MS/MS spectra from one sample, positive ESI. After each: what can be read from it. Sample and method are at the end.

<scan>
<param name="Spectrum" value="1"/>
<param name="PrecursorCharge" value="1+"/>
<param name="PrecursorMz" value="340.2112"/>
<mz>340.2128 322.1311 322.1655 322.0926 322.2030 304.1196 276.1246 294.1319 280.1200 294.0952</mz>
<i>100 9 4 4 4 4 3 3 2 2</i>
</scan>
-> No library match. No confident formula. RT 2.4 min.

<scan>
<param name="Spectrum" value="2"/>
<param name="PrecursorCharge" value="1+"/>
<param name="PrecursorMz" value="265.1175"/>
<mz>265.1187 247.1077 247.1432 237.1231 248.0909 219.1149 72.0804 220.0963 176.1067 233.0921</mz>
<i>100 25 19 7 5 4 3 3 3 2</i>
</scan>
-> Composition C13H17N2O4+; not identified further. RT 2.6 min.

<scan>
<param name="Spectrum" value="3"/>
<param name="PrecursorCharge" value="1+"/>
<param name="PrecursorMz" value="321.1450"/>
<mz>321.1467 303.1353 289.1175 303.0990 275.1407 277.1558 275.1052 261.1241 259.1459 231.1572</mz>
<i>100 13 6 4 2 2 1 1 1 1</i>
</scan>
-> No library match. No confident formula. Mass differences fit CH4O to 289.1175, C2H4O2 to 261.1241. RT 2.5 min.

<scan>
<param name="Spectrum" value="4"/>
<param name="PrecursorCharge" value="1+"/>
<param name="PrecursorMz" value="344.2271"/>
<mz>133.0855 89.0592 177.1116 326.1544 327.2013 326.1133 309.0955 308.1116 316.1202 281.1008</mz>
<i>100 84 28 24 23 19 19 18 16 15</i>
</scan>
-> [M+NH4]+ of C14H30O8; best candidate, uncertain: heptaethylene glycol, OCCOCCOCCOCCOCCOCCOCCO. Confidence 0.61. RT 2.9 min.
Possible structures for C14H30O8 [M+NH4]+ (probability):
- heptaethylene glycol, OCCOCCOCCOCCOCCOCCOCCO (61%)
- not listed (39%)
Annotated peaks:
- 89.0592 = C4H9O2+
- 133.0855 = C6H13O3+
- 177.1116 = C8H17O4+

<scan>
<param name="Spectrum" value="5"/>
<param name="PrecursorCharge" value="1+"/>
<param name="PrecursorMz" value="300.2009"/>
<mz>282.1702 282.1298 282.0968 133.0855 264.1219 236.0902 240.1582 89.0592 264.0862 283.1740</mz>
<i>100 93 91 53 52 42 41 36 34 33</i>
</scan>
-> Best ion formula, uncertain: C12H30NO7+. RT 2.7 min.

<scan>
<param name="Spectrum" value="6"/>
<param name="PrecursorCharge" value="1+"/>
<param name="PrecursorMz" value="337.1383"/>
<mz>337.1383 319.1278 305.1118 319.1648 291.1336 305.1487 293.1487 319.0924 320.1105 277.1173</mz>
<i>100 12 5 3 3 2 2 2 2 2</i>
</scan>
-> Best ion formula, uncertain: C16H21N2O6+. Confidence 0.81. RT 2.6 min.
Annotated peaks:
- 277.1173 = C14H17N2O4+ loss of C2H4O2
- 291.1336 = C15H19N2O4+ loss of CH2O2
- 293.1487 = C15H21N2O4+ loss of CO2
- 305.1118 = C15H17N2O5+ loss of CH4O
- 319.1278 = C16H19N2O5+ loss of H2O
- 320.1105 = C16H18NO6+ loss of NH3
- 337.1383 = C16H21N2O6+ precursor

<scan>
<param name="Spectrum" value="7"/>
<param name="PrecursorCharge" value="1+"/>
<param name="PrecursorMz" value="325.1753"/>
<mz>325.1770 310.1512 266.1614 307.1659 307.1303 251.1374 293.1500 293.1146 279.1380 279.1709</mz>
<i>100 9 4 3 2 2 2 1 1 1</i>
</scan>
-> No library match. Formula candidates: C16H25N2O5+ 0.73. The first would be C16H24N2O5 as [M+H]+. RT 3.2 min.

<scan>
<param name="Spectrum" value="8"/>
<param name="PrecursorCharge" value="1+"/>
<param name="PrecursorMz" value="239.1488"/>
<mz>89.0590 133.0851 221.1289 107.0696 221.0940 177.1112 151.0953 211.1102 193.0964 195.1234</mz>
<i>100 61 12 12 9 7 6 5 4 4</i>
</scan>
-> [M+H]+ of C10H22O6, probably pentaethylene glycol, OCCOCCOCCOCCOCCO. A better scan would help confirm this. Confidence 0.71. RT 2.3 min.
Possible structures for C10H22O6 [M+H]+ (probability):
- pentaethylene glycol, OCCOCCOCCOCCOCCO (71%)
- not listed (29%)
Annotated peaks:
- 89.0590 = C4H9O2+
- 107.0696 = C4H11O3+
- 133.0851 = C6H13O3+
- 151.0953 = C6H15O4+ loss of C4H8O2
- 177.1112 = C8H17O4+ loss of C2H6O2

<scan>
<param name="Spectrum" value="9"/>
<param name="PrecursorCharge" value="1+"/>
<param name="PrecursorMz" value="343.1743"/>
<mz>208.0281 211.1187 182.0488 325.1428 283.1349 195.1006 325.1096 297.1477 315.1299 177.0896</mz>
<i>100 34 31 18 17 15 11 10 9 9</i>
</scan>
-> Reads as metal adduct ion. Confidence 0.53. RT 2.3 min.

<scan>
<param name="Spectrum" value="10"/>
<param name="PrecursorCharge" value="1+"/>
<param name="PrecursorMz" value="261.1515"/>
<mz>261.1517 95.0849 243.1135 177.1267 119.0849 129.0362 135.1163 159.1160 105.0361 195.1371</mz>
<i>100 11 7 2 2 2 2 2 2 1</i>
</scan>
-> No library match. No confident formula. By mass alone: 95.0849 C7H11+. RT 2.2 min.

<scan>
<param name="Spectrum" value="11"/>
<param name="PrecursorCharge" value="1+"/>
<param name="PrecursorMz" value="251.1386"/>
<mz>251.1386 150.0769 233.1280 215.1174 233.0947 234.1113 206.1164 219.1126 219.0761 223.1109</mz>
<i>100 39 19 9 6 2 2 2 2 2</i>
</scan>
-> Best ion formula, uncertain: C13H19N2O3+. RT 2.6 min.

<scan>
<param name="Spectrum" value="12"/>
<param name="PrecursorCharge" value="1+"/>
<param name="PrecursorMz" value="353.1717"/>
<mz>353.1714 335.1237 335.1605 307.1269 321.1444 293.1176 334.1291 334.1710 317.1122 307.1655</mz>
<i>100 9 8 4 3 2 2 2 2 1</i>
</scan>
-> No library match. No confident formula. Mass differences fit H2O to 335.1605, CH4O to 321.1444, CH2O2 to 307.1655. RT 2.8 min.

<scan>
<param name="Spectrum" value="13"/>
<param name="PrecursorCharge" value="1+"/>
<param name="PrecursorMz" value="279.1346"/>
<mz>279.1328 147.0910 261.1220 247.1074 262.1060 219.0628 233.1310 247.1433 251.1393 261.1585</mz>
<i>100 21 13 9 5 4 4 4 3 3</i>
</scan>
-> Ion C14H19N2O4+, likely [M+H]+ of C14H18N2O4; structure open. Confidence 0.76. RT 2.9 min.
Annotated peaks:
- 147.0910 = C9H11N2+
- 247.1074 = C13H15N2O3+ loss of CH4O
- 261.1220 = C14H17N2O3+ loss of H2O
- 262.1060 = C14H16NO4+ loss of NH3
- 279.1328 = C14H19N2O4+ precursor

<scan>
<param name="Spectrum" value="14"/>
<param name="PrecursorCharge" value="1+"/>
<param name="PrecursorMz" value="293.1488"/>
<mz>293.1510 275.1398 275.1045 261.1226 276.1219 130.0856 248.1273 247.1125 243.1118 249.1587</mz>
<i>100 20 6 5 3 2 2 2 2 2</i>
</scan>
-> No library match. No confident formula. Mass differences fit NH3 to 276.1219, CH4O to 261.1226. By mass alone: 130.0856 C6H12NO2+. RT 2.9 min.

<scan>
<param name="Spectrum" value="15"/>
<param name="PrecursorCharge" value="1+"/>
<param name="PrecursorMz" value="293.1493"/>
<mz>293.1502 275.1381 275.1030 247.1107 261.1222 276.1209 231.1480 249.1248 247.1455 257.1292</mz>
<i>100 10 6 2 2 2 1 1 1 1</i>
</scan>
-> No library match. No confident formula. Mass differences fit NH3 to 276.1209, H2O to 275.1381, CH4O to 261.1222. RT 2.3 min.

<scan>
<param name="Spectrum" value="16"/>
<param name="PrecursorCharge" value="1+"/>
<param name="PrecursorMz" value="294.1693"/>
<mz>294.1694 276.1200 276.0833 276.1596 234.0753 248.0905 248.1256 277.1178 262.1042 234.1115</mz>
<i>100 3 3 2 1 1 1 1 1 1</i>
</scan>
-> Reads as metal adduct ion. A better scan would help confirm this. Confidence 0.70. RT 2.5 min.

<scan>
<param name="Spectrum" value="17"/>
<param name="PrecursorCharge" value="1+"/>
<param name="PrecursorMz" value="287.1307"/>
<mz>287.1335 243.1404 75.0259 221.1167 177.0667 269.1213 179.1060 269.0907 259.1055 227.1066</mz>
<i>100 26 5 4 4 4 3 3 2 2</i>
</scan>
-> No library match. Formula candidates: C14H23O4S+ 0.84. The first would be C14H22O4S as [M+H]+. Assuming C14H23O4S+: main product ions: 243.1404 C13H23O2S+, 221.1167 C13H17O3+, 179.1060 C11H15O2+, 75.0259 C3H7S+. Mass differences fit CO2 to 243.1404. RT 2.2 min.

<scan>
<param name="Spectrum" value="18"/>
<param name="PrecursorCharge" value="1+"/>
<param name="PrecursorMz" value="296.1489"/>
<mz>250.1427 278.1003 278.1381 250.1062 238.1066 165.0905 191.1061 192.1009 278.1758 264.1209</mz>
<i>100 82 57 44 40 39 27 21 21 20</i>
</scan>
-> Ion C15H22NO5+, likely [M+H]+ of C15H21NO5; structure open. Confidence 0.87. RT 3.0 min.
Annotated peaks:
- 165.0905 = C10H13O2+
- 191.1061 = C12H15O2+
- 192.1009 = C11H14NO2+
- 238.1066 = C12H16NO4+ loss of C3H6O
- 250.1062 = C13H16NO4+ loss of C2H6O
- 250.1427 = C14H20NO3+ loss of CH2O2
- 264.1209 = C14H18NO4+ loss of CH4O
- 278.1381 = C15H20NO4+ loss of H2O

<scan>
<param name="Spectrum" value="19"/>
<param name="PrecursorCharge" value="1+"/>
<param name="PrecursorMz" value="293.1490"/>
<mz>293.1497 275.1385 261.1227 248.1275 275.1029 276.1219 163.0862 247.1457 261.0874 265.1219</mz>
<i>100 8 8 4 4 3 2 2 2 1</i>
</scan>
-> Ion C15H21N2O4+, likely [M+H]+ of C15H20N2O4; structure open. Confidence 0.74. RT 3.3 min.
Possible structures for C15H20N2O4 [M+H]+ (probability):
- Bripiodionen, CC(C)C1OC(=C2C(=O)C(CC(N)=O)N=C2O)C=CC1C (12%)
- Epiderstatin, CC1CC(C)C(O)=NC1=CC(=O)CC1CC(=O)N=C(O)C1 (9%)
- not listed (79%)
Annotated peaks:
- 163.0862 = C9H11N2O+
- 248.1275 = C14H18NO3+ loss of CH3NO
- 261.1227 = C14H17N2O3+ loss of CH4O
- 275.1385 = C15H19N2O3+ loss of H2O
- 276.1219 = C15H18NO4+ loss of NH3
- 293.1497 = C15H21N2O4+ precursor

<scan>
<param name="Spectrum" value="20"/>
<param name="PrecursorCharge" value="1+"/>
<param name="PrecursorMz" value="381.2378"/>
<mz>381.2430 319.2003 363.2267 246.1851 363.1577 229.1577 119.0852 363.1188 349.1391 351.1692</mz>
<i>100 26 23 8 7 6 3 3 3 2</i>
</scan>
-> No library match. No confident formula. Mass differences fit H2O to 363.2267. By mass alone: 119.0852 C9H11+. RT 2.8 min.

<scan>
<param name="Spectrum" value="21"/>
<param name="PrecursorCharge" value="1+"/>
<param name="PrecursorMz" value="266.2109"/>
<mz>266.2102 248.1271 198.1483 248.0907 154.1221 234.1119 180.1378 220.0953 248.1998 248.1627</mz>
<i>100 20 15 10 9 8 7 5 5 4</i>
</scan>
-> Composition C16H28NO2+; not identified further. A better scan would help confirm this. RT 3.3 min.

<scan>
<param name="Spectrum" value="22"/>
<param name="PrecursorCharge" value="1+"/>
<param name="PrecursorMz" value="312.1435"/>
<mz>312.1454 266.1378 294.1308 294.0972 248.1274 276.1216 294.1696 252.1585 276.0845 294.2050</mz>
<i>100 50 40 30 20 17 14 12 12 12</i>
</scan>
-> [M+H]+ of C15H21NO6; best candidate, uncertain: Domoic acid, CC(=CC=CC(C)C(=O)O)C1CNC(C(=O)O)C1CC(=O)O. Confidence 0.53. RT 3.0 min.
Possible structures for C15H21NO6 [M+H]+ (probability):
- Domoic acid, CC(=CC=CC(C)C(=O)O)C1CNC(C(=O)O)C1CC(=O)O (53%)
- not listed (47%)
Annotated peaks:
- 248.1274 = C14H18NO3+ loss of CH2O2 + H2O
- 266.1378 = C14H20NO4+ loss of CH2O2
- 276.1216 = C15H18NO4+ loss of 2 H2O
- 312.1454 = C15H22NO6+ precursor

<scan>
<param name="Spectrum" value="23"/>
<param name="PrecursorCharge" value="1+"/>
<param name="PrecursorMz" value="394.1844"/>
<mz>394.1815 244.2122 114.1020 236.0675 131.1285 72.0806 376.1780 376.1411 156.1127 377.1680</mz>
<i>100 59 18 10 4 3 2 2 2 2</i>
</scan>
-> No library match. Formula candidates: C14H29N5O6P+ 0.13. By mass alone: 131.1285 C5H15N4+, 114.1020 C5H12N3+. RT 2.9 min.

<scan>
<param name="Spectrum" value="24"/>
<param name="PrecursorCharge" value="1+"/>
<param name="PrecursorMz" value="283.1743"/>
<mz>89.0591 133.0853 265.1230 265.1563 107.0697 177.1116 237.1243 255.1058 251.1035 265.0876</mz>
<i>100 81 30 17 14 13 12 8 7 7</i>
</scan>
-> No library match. No confident formula. By mass alone: 133.0853 C6H13O3+, 107.0697 C4H11O3+, 89.0591 C4H9O2+. RT 2.7 min.

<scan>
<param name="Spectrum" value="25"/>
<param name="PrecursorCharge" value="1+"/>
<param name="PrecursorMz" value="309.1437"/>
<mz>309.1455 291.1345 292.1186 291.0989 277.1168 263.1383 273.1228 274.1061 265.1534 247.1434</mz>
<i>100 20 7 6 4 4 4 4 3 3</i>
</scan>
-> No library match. No confident formula. Mass differences fit CH4O to 277.1168, H2O + NH3 to 274.1061, 2 H2O to 273.1228, CH2O2 to 263.1383. RT 2.5 min.

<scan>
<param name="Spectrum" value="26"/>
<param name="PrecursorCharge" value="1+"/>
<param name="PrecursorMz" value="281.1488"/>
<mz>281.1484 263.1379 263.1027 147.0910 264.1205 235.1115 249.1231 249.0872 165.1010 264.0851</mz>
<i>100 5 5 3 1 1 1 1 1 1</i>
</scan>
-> Best ion formula, uncertain: C14H21N2O4+. RT 2.6 min.

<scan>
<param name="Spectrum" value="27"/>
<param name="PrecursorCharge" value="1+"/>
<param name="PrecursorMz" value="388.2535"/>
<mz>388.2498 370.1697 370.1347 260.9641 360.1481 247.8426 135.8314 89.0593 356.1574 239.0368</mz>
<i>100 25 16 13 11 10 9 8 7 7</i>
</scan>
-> Composition C16H38NO9+; not identified further. A better scan would help confirm this. RT 3.2 min.

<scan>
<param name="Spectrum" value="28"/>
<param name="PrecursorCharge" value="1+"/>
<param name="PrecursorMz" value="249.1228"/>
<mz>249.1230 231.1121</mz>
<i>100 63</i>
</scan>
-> Ion C13H17N2O3+, likely [M+H]+ of C13H16N2O3; structure open. Confidence 0.73. RT 2.5 min.
Possible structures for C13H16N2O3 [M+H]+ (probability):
- CC1=C(N2CC2)C(=O)C(CCO)=C(N2CC2)C1=O (7%)
- Cc1c(CO)c2c(n1C)C(=O)C=C(N(C)C)C2=O (7%)
- not listed (86%)
Annotated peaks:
- 231.1121 = C13H15N2O2+ loss of H2O
- 249.1230 = C13H17N2O3+ precursor

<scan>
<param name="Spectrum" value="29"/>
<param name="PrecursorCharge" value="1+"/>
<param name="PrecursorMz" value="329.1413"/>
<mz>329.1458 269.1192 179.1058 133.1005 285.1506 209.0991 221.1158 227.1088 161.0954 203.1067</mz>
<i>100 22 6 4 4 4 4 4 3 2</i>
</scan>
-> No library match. Formula candidates: C16H25O5S+ 0.72. The first would be C16H24O5S as [M+H]+. Assuming C16H25O5S+: fragment formulas: 285.1506 C15H25O3S+, 269.1192 C14H21O3S+, 227.1088 C12H19O2S+, 221.1158 C13H17O3+, 209.0991 C12H17OS+, 203.1067 C13H15O2+, 179.1058 C11H15O2+, 161.0954 C11H13O+, 133.1005 C10H13+. Mass differences fit CO2 to 285.1506, C2H4O2 to 269.1192. RT 3.1 min.

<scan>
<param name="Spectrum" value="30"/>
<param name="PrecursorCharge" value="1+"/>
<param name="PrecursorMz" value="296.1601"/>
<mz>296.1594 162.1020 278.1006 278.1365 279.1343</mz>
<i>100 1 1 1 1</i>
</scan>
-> Best ion formula, uncertain: C14H22N3O4+. A better scan would help confirm this. RT 3.1 min.

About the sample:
Source given for the study: environmental samples
Instrument: LTQ Orbitrap Elite
Extract: PPL solid-phase extraction
Method: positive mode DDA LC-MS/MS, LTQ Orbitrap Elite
Setting: coastal pier, diel sampling
Material: seawater dissolved organic matter
Dataset: Scripps Diel Pier Study 2022 DOM Positive Mode
